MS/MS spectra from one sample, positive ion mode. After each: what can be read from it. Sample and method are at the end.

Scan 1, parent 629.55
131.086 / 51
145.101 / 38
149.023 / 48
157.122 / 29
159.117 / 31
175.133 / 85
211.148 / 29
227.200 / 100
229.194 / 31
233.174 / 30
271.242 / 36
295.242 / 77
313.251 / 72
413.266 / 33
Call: Small ions: 145.101 C11H13+, 131.086 C10H11+. Retention time: 63.5 min.

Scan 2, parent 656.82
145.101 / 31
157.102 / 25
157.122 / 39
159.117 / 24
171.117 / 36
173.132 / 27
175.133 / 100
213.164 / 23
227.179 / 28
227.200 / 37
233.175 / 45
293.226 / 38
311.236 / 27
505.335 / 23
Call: Small ions: 171.117 C13H15+, 159.117 C12H15+, 157.102 C12H13+, 145.101 C11H13+. Retention time: 63.5 min.

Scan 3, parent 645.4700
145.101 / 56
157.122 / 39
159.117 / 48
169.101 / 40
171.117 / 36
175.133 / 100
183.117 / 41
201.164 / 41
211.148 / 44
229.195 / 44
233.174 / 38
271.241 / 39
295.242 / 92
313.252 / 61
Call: Small ions: 171.117 C13H15+, 169.101 C13H13+, 159.117 C12H15+. Retention time: 63.5 min.

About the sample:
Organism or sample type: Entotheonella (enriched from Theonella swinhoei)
Instrument: Q Exactive
Study design: Extracts of the marine sponge Theonella swinhoei (yellow chemotype) were compared with extracts of Entotheonella-enriched cell fractions obtained by differential centrifugation. The aim was to show which sponge natural products are associated with the Entotheonella symbiont.
Project: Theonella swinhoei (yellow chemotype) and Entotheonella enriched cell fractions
